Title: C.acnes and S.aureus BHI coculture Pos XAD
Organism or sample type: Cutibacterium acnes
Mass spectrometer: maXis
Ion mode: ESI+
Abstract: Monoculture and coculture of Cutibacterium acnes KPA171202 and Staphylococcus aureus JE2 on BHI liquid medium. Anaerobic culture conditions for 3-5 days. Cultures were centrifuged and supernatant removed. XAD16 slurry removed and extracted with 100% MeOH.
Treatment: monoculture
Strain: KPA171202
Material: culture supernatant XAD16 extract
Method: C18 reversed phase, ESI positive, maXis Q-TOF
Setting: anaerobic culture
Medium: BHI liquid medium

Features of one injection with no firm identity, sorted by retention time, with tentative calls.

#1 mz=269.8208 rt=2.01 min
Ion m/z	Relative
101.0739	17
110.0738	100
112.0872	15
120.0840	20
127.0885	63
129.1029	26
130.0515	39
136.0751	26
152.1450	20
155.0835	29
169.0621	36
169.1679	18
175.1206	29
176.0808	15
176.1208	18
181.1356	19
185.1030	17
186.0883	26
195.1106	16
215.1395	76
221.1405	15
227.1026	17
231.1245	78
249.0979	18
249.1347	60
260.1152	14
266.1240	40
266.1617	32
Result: No confident match or formula.

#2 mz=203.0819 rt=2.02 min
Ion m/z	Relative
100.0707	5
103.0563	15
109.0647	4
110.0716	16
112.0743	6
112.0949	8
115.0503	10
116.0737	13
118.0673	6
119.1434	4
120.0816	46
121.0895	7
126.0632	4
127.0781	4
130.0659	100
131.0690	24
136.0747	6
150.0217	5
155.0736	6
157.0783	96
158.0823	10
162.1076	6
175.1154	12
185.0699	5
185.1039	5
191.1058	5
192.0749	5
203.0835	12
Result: Ion formula probably C11H11N2O2+. Another ion of the same compound would help confirm this.

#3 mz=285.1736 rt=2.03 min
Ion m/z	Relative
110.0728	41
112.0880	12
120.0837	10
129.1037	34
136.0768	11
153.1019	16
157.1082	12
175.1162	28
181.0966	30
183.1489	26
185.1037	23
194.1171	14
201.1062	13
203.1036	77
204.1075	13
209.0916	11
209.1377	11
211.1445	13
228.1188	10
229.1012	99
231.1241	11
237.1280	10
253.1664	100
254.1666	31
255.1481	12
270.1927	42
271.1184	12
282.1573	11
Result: Fragments with one fitting formula: 136.0768 C8H10NO+, 129.1037 C6H13N2O+.

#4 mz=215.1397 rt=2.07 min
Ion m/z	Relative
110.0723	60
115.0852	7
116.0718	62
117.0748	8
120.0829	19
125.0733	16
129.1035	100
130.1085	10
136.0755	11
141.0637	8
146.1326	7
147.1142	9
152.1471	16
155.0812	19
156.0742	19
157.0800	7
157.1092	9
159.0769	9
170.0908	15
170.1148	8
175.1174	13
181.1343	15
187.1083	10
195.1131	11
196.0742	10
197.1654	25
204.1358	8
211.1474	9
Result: Likely formula C10H18N2O3 ([M+H]+, ion C10H19N2O3+). This scan alone may not settle the call. (p = 0.74).
Assigned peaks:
  m/z 187.1083 C8H15N2O3+ loss of C2H4
  m/z 159.0769 C6H11N2O3+ loss of C4H8
  m/z 147.1142 C6H15N2O2+ loss of C4H4O
  m/z 136.0755 C8H10NO+ loss of C2H9NO2
  m/z 129.1035 C6H13N2O+ loss of C4H6O2
  m/z 116.0718 C5H10NO2+ loss of C5H9NO

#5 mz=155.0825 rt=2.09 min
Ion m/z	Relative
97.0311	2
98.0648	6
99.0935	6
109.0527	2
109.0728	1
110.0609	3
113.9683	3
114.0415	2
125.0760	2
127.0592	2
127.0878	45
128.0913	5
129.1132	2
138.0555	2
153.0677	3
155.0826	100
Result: Precursor loses CO to 127.0878. Fragments with one fitting formula: 127.0878 C6H11N2O+, 110.0609 C6H8NO+.

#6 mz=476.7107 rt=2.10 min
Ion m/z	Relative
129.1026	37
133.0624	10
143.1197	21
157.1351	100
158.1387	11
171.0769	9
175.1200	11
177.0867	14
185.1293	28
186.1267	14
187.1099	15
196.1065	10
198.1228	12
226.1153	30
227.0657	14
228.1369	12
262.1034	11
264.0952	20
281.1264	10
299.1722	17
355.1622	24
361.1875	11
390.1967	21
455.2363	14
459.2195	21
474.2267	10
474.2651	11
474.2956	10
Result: Fragments with one fitting formula: 171.0769 C7H11N2O3+, 157.1351 C8H17N2O+.

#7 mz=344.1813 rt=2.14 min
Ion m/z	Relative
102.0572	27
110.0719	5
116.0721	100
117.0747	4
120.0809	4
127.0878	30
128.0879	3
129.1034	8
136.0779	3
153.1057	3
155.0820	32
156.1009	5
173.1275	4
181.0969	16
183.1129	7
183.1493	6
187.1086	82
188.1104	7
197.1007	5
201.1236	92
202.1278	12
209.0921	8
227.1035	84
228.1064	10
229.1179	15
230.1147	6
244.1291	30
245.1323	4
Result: Likely formula C15H25N3O6 ([M+H]+, ion C15H26N3O6+). (p = 0.70).
Assigned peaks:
  m/z 244.1291 C10H18N3O4+
  m/z 230.1147 C9H16N3O4+
  m/z 227.1035 C10H15N2O4+
  m/z 209.0921 C10H13N2O3+
  m/z 201.1236 C9H17N2O3+
  m/z 187.1086 C8H15N2O3+
  m/z 183.1493 C10H19N2O+
  m/z 183.1129 C9H15N2O2+
  m/z 181.0969 C9H13N2O2+
  m/z 155.0820 C7H11N2O2+
  m/z 129.1034 C6H13N2O+
  m/z 127.0878 C6H11N2O+
  m/z 116.0721 C5H10NO2+
  m/z 110.0719 C5H8N3+

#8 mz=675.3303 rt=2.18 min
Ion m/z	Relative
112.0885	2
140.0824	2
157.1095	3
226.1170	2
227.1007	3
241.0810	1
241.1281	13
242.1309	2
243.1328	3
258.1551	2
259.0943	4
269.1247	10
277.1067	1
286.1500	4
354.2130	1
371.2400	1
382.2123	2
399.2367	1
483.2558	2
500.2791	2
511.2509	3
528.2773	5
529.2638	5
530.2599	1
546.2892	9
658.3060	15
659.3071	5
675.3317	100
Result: Likely formula C27H46N8O12 ([M+H]+, ion C27H47N8O12+). (p = 0.86).
Assigned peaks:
  m/z 675.3317 C27H47N8O12+ (precursor)
  m/z 658.3060 C27H44N7O12+ loss of NH3
  m/z 546.2892 C22H40N7O9+
  m/z 500.2791 C25H36N6O5+•
  m/z 258.1551 C8H18N8O2+•
  m/z 157.1095 C6H13N4O+
  m/z 140.0824 C6H10N3O+
Chance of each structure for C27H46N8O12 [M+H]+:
  CC(C)CC(NC(=O)C(CCC(=O)O)NC(=O)C(N)CCCN=C(N)N)C(=O)NC(CCC(=O)O)C(=O)NC(CCC(=O)O)C(=O)O: 16%
  CCC(C)C(NC(=O)C(CCC(=O)O)NC(=O)C(N)CCCNC(=N)N)C(=O)NC(CCC(=O)O)C(=O)NC(CCC(=O)O)C(=O)O (in silico): 5%
  none of these: 79%

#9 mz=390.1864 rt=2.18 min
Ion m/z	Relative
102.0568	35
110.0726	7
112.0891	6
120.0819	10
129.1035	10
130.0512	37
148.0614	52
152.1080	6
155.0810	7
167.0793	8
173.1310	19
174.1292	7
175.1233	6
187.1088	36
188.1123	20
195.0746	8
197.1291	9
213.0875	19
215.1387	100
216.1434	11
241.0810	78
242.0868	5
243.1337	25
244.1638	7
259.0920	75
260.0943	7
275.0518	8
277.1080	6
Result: Likely formula C16H27N3O8 ([M+H]+, ion C16H28N3O8+). Likely class: Polypeptides. (p = 0.99).
Assigned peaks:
  m/z 277.1080 C15H17O5+
  m/z 275.0518 C9H11N2O8+
  m/z 243.1337 C11H19N2O4+
  m/z 213.0875 C9H13N2O4+
  m/z 197.1291 C10H17N2O2+
  m/z 187.1088 C8H15N2O3+
  m/z 175.1233 C11H15N2+
  m/z 174.1292 C12H16N+
  m/z 152.1080 C9H14NO+
  m/z 148.0614 C5H10NO4+
  m/z 130.0512 C5H8NO3+
  m/z 129.1035 C6H13N2O+
  m/z 120.0819 C8H10N+
  m/z 110.0726 C5H8N3+
Chance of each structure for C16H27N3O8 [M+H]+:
  Ile-Glu-Glu, CCC(C)C(N)C(=O)NC(CCC(=O)O)C(=O)NC(CCC(=O)O)C(=O)O: 8%
  Leu-Glu-Glu, CC(C)CC(N)C(=O)NC(CCC(=O)O)C(=O)NC(CCC(=O)O)C(=O)O: 8%
  none of these: 84%

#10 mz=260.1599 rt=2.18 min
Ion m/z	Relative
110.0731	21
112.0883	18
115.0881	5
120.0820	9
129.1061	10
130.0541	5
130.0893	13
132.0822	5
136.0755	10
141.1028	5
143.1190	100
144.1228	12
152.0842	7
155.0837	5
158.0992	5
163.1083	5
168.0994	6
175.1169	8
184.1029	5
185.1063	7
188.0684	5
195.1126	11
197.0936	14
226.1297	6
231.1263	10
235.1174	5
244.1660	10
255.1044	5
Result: Fragments with one fitting formula: 143.1190 C7H15N2O+. Candidate ion formulas, none certain: C11H22N3O4+ (70% of fragment height).

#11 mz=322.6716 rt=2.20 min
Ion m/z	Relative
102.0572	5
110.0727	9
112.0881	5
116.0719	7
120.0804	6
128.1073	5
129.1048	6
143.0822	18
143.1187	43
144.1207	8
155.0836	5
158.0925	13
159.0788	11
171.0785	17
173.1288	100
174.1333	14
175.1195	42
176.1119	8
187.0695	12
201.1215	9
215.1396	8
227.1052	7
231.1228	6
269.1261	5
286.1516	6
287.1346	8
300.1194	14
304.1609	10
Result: Fragments with one fitting formula: 116.0719 C5H10NO2+.

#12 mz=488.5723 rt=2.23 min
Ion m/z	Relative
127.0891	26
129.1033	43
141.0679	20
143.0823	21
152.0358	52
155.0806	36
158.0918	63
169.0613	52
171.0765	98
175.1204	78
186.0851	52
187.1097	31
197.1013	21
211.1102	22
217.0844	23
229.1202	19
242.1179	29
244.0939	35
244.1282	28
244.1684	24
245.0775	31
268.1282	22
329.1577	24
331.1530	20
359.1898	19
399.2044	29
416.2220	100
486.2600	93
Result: Fragments with one fitting formula: 169.0613 C7H9N2O3+, 143.0823 C6H11N2O2+, 129.1033 C6H13N2O+.

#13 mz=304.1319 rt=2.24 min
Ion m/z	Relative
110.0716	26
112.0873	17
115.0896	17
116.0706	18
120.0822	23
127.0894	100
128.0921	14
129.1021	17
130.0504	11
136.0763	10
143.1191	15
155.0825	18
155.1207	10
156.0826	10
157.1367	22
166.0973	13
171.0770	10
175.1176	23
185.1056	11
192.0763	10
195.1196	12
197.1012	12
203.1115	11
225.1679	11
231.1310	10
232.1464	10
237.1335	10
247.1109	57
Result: Fragments with one fitting formula: 171.0770 C7H11N2O3+, 156.0826 C11H10N+, 143.1191 C7H15N2O+, 130.0504 C5H8NO3+, 120.0822 C8H10N+, 116.0706 C5H10NO2+. Possible markers: 120.0822 (phenylalanine immonium).

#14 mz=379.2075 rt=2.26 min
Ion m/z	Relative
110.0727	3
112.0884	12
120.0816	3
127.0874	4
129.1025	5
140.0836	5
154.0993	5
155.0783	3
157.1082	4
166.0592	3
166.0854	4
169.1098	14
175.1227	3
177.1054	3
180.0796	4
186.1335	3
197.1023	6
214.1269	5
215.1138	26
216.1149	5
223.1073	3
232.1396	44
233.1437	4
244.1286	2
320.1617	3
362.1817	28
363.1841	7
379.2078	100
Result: Fragments with one fitting formula: 120.0816 C8H10N+.

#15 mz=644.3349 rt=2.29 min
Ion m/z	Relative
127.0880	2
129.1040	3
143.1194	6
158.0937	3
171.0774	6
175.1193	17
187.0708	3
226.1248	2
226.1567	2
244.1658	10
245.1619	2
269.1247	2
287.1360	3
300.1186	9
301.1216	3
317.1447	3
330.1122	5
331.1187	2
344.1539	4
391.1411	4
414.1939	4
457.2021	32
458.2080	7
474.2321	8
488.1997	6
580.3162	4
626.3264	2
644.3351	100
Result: Likely formula C26H45N9O10 ([M+H]+, ion C26H46N9O10+). (p = 0.79).
Assigned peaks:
  m/z 644.3351 C26H46N9O10+ (precursor)
  m/z 626.3264 C26H44N9O9+ loss of H2O
  m/z 488.1997 C19H30N5O10+
  m/z 245.1619 C10H21N4O3+
  m/z 244.1658 C11H22N3O3+
  m/z 226.1567 C11H20N3O2+
  m/z 226.1248 C15H16NO+
  m/z 175.1193 C6H15N4O2+
  m/z 171.0774 C7H11N2O3+
  m/z 158.0937 C6H12N3O2+
  m/z 143.1194 C7H15N2O+
  m/z 127.0880 C6H11N2O+

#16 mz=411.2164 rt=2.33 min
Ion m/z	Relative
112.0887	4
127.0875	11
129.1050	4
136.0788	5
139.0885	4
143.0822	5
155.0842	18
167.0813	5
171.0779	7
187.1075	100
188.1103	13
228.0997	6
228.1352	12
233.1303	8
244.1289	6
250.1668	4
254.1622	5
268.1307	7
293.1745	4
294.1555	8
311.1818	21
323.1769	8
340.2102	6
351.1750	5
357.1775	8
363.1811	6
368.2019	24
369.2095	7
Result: Fragments with one fitting formula: 143.0822 C6H11N2O2+, 127.0875 C6H11N2O+.

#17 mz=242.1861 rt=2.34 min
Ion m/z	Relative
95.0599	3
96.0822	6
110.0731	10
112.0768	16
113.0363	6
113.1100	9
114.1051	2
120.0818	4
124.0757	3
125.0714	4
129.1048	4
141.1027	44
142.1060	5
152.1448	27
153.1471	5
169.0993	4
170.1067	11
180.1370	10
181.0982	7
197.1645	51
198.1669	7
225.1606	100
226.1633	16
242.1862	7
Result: Likely formula C12H23N3O2 ([M+H]+, ion C12H24N3O2+). (p = 0.85).
Assigned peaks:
  m/z 242.1862 C12H24N3O2+ (precursor)
  m/z 225.1606 C12H21N2O2+ loss of NH3
  m/z 152.1448 C10H18N+ loss of C2H6N2O2
  m/z 141.1027 C7H13N2O+
  m/z 120.0818 C8H10N+
  m/z 112.0768 C6H10NO+
  m/z 96.0822 C6H10N+
Chance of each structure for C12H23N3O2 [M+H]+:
  3-(4-aminobutyl)-6-(2-methylpropyl)piperazine-2,5-dione, CC(C)CC1NC(=O)C(CCCCN)NC1=O: 25%
  3-(4-aminobutyl)-6-[(2S)-butan-2-yl]piperazine-2,5-dione, CCC(C)C1NC(=O)C(CCCCN)NC1=O (in silico): 6%
  none of these: 69%

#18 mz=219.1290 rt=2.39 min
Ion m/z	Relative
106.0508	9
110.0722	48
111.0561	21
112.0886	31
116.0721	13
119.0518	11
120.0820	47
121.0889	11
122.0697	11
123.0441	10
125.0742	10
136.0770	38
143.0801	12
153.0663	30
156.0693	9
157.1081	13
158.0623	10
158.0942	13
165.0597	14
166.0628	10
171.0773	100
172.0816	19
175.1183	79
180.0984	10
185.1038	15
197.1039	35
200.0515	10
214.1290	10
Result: Not annotated.

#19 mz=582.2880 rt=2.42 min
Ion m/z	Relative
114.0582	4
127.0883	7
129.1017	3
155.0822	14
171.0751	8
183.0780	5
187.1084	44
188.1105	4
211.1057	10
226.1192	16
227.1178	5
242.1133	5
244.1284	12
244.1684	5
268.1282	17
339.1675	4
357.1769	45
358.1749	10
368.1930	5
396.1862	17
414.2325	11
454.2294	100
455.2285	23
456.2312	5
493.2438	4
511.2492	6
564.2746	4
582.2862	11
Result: Likely formula C25H39N7O9 ([M+H]+, ion C25H40N7O9+). (p = 0.75).
Assigned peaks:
  m/z 582.2862 C25H40N7O9+ (precursor)
  m/z 414.2325 C13H32N7O8+
  m/z 396.1862 C12H26N7O8+
  m/z 358.1749 C14H24N5O6+
  m/z 244.1284 C8H16N6O3+•
  m/z 226.1192 C10H16N3O3+
  m/z 211.1057 C5H15N4O5+
  m/z 187.1084 C8H15N2O3+
  m/z 183.0780 C8H11N2O3+
  m/z 155.0822 C7H11N2O2+
Chance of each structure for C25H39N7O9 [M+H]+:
  CC(N)C(=O)NCC(=O)N1CCCC1C(=O)N1CC(O)CC1C(=O)NCC(=O)N1CCCC1C(=O)NC(C)C(=O)O (in silico): 16%
  none of these: 84%
